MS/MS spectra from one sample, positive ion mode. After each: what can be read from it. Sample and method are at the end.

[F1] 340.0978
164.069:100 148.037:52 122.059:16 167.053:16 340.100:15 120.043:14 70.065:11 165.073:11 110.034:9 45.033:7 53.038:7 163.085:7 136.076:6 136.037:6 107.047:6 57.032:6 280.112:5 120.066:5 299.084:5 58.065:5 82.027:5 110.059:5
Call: Likely formula C15H17NO8 ([M+H]+, ion C15H18NO8+). A better scan would help confirm this. Confidence 0.79. Observed at 5.2 min. CE 20.
Annotated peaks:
- 45.033 C2H5O+
- 53.038 C4H5+
- 57.032 C3H5O+
- 58.065 C3H8N+
- 70.065 C4H8N+
- 82.027 C4H4NO+
- 107.047 C7H7O+
- 110.059 C6H8NO+
- 120.043 C7H6NO+
- 120.066 C4H10NO3+
- 122.059 C7H8NO+
- 136.076 C8H10NO+
- 148.037 C8H6NO2+
- 164.069 C9H10NO2+
- 167.053 C5H11O6+
- 340.100 C15H18NO8+ precursor

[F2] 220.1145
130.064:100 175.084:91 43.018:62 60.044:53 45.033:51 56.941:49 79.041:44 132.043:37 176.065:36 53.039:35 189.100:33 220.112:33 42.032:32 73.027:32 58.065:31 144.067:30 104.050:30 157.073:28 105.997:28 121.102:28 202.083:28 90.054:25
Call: Ion formula probably C9H18NO5+. A better scan would help confirm this. Confidence 0.78. Observed at 5.3 min. CE 20.
Chance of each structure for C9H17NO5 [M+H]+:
- pantothenic acid, CC(C)(CO)C(O)C(=O)NCCC(=O)O 0.17
- Hyacinthacine c4, CC1C(O)C(O)C2C(O)C(O)C(CO)N12 0.08
- something else 0.75
Annotated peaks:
- 42.032 C2H4N+
- 43.018 C2H3O+
- 45.033 C2H5O+
- 53.039 C4H5+
- 58.065 C3H8N+
- 60.044 C2H6NO+
- 73.027 C3H5O2+
- 90.054 C3H8NO2+
- 104.050 C7H6N+
- 130.064 C9H8N+
- 132.043 C8H6NO+
- 144.067 C6H10NO3+

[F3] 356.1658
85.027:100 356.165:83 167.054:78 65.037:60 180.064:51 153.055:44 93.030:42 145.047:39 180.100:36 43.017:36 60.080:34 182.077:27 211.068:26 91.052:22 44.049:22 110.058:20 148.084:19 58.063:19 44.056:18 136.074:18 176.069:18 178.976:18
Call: Ion formula probably C17H26NO7+. A better scan would help confirm this. Confidence 0.74. Observed at 5.2 min. CE 20.
Annotated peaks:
- 43.017 C2H3O+
- 44.049 C2H6N+
- 58.063 C3H8N+
- 60.080 C3H10N+
- 65.037 C5H5+
- 85.027 C4H5O2+
- 91.052 C7H7+
- 110.058 C6H8NO+
- 136.074 C8H10NO+
- 145.047 C6H9O4+
- 153.055 C8H9O3+
- 167.054 C5H11O6+
- 176.069 C10H10NO2+
- 180.064 C9H10NO3+
- 180.100 C10H14NO2+
- 356.165 C17H26NO7+ precursor

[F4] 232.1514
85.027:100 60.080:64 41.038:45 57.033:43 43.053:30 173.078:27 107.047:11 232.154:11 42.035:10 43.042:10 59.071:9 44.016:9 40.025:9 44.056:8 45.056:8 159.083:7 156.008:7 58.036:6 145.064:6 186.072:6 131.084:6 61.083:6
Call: Ion formula C11H22NO4+; adduct and structure open. A better scan would help confirm this. Confidence 0.97. Observed at 5.2 min. CE 20.
Annotated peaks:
- 41.038 C3H5+
- 42.035 C2H4N+
- 43.053 C3H7+
- 57.033 C3H5O+
- 60.080 C3H10N+
- 85.027 C4H5O2+
- 131.084 C10H11+
- 232.154 C11H22NO4+ precursor

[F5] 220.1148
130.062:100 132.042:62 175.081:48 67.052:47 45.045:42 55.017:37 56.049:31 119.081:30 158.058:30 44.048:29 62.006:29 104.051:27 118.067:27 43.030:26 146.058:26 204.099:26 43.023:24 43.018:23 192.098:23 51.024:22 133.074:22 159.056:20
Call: Ion formula probably C9H18NO5+. A better scan would help confirm this. Confidence 0.83. Observed at 5.2 min. CE 20.
Chance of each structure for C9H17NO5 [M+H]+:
- pantothenic acid, CC(C)(CO)C(O)C(=O)NCCC(=O)O 0.17
- Hyacinthacine c4, CC1C(O)C(O)C2C(O)C(O)C(CO)N12 0.08
- something else 0.75
Annotated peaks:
- 43.018 C2H3O+
- 44.048 C2H6N+
- 51.024 C4H3+
- 55.017 C3H3O+
- 56.049 C3H6N+
- 67.052 C5H7+
- 132.042 C8H6NO+

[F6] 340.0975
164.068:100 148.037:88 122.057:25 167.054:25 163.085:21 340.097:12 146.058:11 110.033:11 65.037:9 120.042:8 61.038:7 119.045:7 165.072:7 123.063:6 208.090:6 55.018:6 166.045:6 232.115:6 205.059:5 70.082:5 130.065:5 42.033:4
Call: Likely formula C15H17NO8 ([M+H]+, ion C15H18NO8+). A better scan would help confirm this. Confidence 0.79. Observed at 5.3 min. CE 20.
Annotated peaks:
- 42.033 C2H4N+
- 55.018 C3H3O+
- 65.037 C5H5+
- 120.042 C7H6NO+
- 130.065 C9H8N+
- 146.058 C9H8NO+
- 164.068 C9H10NO2+
- 167.054 C5H11O6+
- 340.097 C15H18NO8+ precursor

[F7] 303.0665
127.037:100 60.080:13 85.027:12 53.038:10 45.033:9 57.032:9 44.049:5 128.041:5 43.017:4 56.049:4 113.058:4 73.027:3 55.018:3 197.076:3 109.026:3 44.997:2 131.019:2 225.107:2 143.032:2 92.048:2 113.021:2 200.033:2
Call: Likely formula C12H14O9 ([M+H]+, ion C12H15O9+). A better scan would help confirm this. Confidence 0.91. Observed at 5.3 min. CE 20.
Annotated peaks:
- 43.017 C2H3O+
- 45.033 C2H5O+
- 53.038 C4H5+
- 57.032 C3H5O+
- 85.027 C4H5O2+
- 127.037 C6H7O3+

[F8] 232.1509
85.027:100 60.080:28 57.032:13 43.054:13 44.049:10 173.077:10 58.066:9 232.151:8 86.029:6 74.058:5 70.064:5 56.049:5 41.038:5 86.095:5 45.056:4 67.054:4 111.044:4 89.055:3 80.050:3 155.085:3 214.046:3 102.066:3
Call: Ion formula C11H22NO4+; adduct and structure open. A better scan would help confirm this. Confidence 0.97. Observed at 5.3 min. CE 20.
Annotated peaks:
- 41.038 C3H5+
- 43.054 C3H7+
- 44.049 C2H6N+
- 56.049 C3H6N+
- 57.032 C3H5O+
- 58.066 C3H8N+
- 60.080 C3H10N+
- 70.064 C4H8N+
- 74.058 C3H8NO+
- 85.027 C4H5O2+
- 86.095 C5H12N+
- 232.151 C11H22NO4+ precursor

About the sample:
Sample origin: Homo sapiens
Mass spectrometer: Bruker TIMS tof MS
Study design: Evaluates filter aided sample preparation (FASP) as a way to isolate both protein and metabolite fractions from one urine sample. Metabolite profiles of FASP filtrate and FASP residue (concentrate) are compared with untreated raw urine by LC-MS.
Run details: material: urine; extract: untreated raw urine; chromatography: Reversed phase; Bruker Intensity Solo 1.8 C18-2 (2.1 × 100 mm 1.8 μm 90 Å); sample source: Urine; factor: Metabolite peak Area
Project: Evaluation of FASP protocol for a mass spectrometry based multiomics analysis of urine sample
